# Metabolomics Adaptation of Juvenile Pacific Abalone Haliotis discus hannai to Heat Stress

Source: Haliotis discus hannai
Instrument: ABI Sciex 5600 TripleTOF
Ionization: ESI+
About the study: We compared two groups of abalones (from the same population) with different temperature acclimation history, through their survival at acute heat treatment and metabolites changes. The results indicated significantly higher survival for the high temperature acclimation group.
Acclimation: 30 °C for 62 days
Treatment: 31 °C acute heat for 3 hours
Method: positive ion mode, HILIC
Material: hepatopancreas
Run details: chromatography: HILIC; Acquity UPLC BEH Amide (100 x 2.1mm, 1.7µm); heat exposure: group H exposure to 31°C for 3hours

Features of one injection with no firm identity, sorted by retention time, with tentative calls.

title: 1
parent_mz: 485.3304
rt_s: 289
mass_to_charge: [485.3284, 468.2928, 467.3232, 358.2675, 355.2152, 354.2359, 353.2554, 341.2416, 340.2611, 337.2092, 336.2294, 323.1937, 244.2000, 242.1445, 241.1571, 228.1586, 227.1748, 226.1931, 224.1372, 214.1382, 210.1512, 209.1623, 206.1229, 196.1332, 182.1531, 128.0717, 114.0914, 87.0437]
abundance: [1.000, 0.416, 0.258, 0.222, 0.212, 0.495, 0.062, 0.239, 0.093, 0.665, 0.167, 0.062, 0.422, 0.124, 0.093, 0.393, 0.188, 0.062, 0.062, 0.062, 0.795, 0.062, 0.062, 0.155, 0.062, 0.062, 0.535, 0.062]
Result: Precursor loses H2O to 467.3232. Fragments with one fitting formula: 87.0437 C4H7O2+.

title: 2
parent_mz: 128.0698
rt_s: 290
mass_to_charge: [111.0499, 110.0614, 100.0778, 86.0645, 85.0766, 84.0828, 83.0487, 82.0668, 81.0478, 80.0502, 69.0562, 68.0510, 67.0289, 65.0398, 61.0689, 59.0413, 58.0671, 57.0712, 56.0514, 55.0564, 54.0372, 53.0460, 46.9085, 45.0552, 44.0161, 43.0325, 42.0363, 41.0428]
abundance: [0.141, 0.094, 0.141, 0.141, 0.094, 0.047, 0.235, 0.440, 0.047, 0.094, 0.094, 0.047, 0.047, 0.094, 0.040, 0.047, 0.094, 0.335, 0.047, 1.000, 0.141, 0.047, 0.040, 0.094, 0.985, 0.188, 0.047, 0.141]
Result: Precursor loses CH3NO to 83.0487. Ion C6H10NO2+, likely [M+H]+ of C6H9NO2; structure open. Some main peaks are unassigned, so the spectrum may be mixed.

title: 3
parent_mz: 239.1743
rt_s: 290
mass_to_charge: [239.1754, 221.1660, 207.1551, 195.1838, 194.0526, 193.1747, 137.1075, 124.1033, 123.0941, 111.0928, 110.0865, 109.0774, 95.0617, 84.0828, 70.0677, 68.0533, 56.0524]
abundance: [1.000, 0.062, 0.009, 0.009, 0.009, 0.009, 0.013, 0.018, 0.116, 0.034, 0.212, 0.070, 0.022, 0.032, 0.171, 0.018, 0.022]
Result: Precursor loses H2O to 221.1660. Best ion formula, uncertain: C13H23N2O2+. This ion alone may not settle the call.

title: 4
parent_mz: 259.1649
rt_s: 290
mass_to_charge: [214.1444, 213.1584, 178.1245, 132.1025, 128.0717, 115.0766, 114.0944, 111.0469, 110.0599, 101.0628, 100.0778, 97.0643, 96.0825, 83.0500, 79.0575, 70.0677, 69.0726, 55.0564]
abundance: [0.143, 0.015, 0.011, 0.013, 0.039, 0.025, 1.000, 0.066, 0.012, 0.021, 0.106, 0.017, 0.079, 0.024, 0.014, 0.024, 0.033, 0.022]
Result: Precursor loses CH3NO to 214.1444. Fragments with one fitting formula: 100.0778 C5H10NO+, 96.0825 C6H10N+.

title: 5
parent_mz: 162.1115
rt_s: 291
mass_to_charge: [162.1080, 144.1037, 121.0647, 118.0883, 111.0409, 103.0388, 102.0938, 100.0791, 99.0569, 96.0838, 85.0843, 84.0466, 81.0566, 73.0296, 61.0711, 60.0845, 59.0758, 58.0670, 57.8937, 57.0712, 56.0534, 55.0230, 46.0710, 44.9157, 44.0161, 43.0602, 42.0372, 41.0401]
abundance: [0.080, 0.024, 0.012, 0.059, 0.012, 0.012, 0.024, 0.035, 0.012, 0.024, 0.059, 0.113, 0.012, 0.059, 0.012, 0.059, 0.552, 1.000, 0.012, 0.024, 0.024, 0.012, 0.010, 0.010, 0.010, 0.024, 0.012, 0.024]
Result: Fragments with one fitting formula: 118.0883 C5H12NO2+.

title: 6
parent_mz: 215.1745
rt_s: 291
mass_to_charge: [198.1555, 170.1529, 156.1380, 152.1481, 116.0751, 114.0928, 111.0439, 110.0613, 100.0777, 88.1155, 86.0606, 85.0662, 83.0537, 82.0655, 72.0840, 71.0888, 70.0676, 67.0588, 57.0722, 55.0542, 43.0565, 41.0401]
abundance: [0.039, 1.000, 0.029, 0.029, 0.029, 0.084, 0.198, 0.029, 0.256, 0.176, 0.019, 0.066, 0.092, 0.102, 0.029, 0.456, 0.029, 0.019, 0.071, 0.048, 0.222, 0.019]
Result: Best ion formula, uncertain: C11H23N2O2+. This ion alone may not settle the call.

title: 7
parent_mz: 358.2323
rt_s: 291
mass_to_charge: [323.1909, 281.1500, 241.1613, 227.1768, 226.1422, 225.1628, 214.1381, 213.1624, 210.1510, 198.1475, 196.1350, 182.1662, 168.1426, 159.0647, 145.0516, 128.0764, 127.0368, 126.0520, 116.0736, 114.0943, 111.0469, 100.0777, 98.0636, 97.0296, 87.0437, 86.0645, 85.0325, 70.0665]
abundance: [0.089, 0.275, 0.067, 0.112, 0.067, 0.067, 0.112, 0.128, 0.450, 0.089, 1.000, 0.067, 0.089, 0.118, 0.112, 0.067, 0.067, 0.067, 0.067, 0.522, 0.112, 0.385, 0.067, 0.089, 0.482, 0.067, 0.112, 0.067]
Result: Ion C17H32N3O5+, likely [M+H]+ of C17H31N3O5; structure open. This scan alone may not settle the call.

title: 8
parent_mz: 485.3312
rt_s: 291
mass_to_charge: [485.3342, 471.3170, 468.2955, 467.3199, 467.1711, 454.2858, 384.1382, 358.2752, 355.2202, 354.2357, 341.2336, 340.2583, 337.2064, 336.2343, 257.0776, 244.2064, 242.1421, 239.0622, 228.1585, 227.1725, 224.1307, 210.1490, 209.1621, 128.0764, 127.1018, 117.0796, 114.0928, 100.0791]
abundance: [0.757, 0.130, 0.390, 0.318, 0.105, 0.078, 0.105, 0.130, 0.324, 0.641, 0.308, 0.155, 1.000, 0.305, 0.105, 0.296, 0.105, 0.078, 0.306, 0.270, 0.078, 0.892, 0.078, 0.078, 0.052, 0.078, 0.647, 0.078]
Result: Best ion formula, uncertain: C24H45N4O6+. This spectrum alone may not be enough to confirm it.

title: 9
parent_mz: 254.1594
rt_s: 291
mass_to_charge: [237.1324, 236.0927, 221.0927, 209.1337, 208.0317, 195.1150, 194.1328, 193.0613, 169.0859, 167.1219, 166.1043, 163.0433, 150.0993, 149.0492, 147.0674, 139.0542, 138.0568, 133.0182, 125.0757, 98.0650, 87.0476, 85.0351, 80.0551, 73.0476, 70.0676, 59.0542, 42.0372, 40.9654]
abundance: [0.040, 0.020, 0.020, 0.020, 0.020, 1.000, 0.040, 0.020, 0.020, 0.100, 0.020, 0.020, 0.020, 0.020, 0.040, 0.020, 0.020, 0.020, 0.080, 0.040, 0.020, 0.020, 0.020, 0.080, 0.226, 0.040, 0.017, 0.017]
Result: Best ion formula, uncertain: C10H24NO6+. This spectrum alone may not be enough to confirm it. Some main peaks are unassigned, so the spectrum may be mixed.

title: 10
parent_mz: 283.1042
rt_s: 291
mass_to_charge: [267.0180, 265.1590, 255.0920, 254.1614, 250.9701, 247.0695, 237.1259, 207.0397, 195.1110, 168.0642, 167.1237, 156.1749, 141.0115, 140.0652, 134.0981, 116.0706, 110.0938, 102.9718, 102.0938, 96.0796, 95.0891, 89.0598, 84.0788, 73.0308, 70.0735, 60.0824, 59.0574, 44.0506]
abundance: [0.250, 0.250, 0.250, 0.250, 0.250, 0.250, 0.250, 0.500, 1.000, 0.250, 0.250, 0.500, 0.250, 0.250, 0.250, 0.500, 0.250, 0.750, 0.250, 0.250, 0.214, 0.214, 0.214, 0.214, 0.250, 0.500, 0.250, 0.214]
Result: Fragments with one fitting formula: 116.0706 C5H10NO2+, 60.0824 C3H10N+, 44.0506 C2H6N+.

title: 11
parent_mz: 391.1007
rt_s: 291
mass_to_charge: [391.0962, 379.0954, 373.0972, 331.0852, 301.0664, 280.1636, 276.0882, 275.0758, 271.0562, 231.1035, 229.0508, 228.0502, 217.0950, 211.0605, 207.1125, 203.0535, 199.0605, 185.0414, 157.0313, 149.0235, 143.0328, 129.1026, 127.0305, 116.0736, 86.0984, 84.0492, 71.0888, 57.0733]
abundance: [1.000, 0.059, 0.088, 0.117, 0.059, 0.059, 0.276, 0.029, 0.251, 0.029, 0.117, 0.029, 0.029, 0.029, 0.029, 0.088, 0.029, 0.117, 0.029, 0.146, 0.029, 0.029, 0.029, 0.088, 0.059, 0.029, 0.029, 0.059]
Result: Precursor loses C2H4O2 to 331.0852, C6H10O5 to 229.0508. Fragments with one fitting formula: 86.0984 C5H12N+. Possible markers: 86.0984 (leucine or isoleucine immonium).

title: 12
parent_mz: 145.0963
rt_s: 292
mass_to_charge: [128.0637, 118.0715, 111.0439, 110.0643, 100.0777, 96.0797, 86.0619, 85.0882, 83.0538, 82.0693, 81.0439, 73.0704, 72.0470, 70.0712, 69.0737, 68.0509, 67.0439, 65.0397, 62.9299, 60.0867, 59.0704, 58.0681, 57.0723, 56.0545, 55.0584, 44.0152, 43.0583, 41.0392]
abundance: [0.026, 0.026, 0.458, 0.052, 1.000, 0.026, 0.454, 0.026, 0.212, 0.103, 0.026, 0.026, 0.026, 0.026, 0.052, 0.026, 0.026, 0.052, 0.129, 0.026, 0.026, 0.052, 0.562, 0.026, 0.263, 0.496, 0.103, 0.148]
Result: Tentatively Adipamide, NC(=O)CCCCC(N)=O or a related isomer (C6H12N2O2, [M+H]+). Some main peaks are unassigned, so the spectrum may be mixed.

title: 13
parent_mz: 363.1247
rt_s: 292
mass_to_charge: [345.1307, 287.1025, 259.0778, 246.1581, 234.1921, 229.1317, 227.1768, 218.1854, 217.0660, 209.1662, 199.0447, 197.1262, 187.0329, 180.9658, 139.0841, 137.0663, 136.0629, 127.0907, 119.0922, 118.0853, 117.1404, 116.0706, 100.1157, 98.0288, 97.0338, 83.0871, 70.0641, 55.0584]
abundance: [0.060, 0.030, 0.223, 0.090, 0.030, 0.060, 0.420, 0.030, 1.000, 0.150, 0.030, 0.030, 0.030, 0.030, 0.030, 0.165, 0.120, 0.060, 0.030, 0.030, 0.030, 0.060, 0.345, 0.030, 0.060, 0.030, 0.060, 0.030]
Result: Fragments with one fitting formula: 116.0706 C5H10NO2+, 70.0641 C4H8N+.

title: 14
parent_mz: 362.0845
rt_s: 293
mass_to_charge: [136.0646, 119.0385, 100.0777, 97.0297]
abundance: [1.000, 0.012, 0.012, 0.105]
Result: Ion C11H17N5O7P+, likely [M+H]+ of C11H16N5O7P; structure open.
Chance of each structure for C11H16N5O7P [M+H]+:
  COP(=O)(O)OCC1OC(n2cnc3c(N)ncnc32)C(O)C1O, p=0.42
  other, p=0.58

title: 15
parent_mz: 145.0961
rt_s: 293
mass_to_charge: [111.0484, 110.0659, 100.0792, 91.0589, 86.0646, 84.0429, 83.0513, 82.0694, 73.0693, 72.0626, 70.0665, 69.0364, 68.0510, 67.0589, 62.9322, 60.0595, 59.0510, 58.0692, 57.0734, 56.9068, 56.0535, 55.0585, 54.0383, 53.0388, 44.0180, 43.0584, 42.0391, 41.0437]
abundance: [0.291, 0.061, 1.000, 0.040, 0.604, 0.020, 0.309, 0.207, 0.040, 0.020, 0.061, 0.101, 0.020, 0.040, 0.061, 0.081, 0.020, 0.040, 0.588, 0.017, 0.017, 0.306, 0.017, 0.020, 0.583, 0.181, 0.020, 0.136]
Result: The ion is C6H13N2O2+. Some main peaks are unassigned, so the spectrum may be mixed.

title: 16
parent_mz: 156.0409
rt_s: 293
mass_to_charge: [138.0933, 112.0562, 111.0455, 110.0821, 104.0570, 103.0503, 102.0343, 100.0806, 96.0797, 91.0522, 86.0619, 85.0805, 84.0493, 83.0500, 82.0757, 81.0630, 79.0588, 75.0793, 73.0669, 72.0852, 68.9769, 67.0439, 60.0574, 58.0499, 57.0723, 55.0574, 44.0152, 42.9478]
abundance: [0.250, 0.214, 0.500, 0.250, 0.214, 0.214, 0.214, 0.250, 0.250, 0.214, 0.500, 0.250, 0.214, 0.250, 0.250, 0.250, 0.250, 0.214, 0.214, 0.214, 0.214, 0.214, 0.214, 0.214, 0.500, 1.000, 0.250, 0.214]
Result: Not annotated.

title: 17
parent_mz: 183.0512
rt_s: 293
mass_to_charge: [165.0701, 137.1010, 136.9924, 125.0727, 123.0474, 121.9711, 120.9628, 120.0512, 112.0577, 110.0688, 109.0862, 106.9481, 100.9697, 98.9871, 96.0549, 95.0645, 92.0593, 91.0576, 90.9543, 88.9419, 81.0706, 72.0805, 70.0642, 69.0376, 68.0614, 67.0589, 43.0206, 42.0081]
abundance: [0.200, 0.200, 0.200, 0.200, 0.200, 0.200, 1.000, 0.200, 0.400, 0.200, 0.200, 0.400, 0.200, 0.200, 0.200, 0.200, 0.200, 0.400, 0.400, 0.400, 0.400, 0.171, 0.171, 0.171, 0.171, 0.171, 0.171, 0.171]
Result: Fragments with one fitting formula: 72.0805 C4H10N+, 70.0642 C4H8N+. Possible markers: 70.0642 (proline immonium).

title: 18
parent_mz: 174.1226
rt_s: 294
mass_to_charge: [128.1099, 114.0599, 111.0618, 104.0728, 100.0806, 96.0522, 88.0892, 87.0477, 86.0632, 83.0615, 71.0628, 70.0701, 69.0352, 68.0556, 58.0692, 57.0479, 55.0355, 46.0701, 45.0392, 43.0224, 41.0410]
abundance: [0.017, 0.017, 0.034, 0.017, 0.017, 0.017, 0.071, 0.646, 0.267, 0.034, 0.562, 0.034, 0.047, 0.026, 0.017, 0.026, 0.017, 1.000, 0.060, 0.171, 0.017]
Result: Best ion formula, uncertain: C7H16N3O2+. This spectrum alone may not be enough to confirm it. Some main peaks are unassigned, so the spectrum may be mixed.

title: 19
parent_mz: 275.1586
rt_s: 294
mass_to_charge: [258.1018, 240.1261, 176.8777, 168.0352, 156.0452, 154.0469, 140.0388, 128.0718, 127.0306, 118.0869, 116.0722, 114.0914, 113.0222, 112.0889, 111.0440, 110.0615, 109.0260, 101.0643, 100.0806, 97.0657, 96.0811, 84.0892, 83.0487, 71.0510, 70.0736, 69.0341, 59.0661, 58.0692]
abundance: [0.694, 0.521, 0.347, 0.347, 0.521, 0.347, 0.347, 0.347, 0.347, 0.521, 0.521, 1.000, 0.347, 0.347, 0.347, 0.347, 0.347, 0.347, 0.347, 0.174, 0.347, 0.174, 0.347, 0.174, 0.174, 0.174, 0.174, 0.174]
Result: Fragments with one fitting formula: 118.0869 C5H12NO2+, 71.0510 C4H7O+.
